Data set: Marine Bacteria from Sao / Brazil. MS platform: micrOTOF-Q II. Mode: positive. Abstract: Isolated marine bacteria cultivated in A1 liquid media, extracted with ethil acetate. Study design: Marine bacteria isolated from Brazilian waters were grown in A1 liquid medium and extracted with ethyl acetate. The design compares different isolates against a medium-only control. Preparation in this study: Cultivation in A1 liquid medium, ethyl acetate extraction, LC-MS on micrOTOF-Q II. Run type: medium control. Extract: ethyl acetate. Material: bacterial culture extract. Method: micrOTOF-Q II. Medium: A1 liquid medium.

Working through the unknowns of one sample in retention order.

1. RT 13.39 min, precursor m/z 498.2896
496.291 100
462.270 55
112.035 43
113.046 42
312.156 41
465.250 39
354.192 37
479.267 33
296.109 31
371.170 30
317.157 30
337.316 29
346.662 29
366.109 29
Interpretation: The ion is C26H44NO6S+. Another ion of the same compound would help confirm this.

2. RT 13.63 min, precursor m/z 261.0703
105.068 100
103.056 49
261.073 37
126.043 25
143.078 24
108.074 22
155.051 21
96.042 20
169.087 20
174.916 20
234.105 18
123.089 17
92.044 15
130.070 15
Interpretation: No confident formula. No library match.

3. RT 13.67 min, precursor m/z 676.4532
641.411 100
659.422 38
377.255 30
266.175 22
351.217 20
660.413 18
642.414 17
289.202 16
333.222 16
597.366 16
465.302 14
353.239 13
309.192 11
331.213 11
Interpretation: Losses from the precursor: NH3 to 659.422, H2O + NH3 to 641.411. No confident formula. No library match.

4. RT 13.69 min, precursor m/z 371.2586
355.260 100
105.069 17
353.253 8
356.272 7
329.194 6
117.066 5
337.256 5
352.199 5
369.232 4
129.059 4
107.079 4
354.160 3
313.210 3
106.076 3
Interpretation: Ion formula probably C24H35O3+. Possibly formed in the source.

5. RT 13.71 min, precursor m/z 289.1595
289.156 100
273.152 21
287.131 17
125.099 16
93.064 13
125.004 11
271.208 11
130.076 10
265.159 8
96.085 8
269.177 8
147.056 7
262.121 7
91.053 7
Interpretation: No confident formula. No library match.

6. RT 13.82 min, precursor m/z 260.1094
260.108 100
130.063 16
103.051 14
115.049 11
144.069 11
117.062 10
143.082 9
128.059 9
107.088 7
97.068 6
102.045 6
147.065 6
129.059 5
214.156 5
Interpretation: By mass alone: 115.049 C4H7N2O2+. No confident formula. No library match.

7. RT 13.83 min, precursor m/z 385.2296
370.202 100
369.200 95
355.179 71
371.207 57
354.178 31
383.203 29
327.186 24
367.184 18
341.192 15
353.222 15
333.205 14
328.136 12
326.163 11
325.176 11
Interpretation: C26H29N2O+; most likely C26H28N2O as [M+H]+. No structure assigned. Confidence 0.75.
Annotated peaks: 371.207 C25H27N2O+ (CH2 lost) | 355.179 C24H23N2O+ (C2H6 lost) | 327.186 C23H23N2+ (C3H6O lost)

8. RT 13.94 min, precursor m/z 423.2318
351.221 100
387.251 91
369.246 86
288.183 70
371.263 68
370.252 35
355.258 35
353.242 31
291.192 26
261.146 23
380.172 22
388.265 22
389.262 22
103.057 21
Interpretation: Losses from the precursor: HCl to 387.251. No confident formula. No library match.

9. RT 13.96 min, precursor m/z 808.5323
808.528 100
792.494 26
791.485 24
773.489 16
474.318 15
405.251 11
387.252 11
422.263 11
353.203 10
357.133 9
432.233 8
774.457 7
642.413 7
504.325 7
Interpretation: Losses from the precursor: H2O + NH3 to 773.489. No confident formula. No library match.

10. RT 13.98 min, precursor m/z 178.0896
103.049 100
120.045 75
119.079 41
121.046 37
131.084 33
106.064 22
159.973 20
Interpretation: No confident formula. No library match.

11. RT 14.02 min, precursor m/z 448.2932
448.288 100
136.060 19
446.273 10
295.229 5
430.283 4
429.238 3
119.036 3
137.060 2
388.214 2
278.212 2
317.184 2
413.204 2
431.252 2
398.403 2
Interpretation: Formula candidates: C22H42NO8+ 0.80. If right, neutral C22H41NO8, [M+H]+. Under C22H42NO8+: fragments: 137.060 C8H9O2+, 136.060 C4H10NO4+. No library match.

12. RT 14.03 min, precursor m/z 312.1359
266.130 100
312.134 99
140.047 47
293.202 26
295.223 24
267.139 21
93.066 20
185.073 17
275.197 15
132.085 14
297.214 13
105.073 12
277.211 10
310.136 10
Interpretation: C17H18N3O3+; most likely C17H17N3O3 as [M+H]+. No structure assigned. Confidence 0.86.
Ranked candidates for C17H17N3O3 [M+H]+: 22% Imazaquin, CC(C)C1(C)NC(c2nc3ccccc3cc2C(=O)O)=NC1=O | 78% none of these
Annotated peaks: 312.134 precursor | 266.130 C16H16N3O+ (CH2O2 lost) | 140.047 C10H6N+ (C7H12N2O3 lost) | 93.066 C2H9N2O2+

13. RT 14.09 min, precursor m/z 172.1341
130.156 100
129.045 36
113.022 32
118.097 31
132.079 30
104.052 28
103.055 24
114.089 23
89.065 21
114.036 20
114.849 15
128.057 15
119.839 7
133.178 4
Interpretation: Ion formula probably C9H18NO2+. Some main peaks are unassigned, so the spectrum may be mixed.

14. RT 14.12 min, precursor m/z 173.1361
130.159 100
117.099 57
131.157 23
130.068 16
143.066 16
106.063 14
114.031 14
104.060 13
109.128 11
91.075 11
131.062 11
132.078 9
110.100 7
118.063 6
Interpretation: No confident formula. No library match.

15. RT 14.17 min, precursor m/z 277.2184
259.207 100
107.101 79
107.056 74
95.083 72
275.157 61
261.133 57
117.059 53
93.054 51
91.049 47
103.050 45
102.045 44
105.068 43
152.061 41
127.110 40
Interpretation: Ion formula probably C18H29O2+. Some main peaks are unassigned, so the spectrum may be mixed.
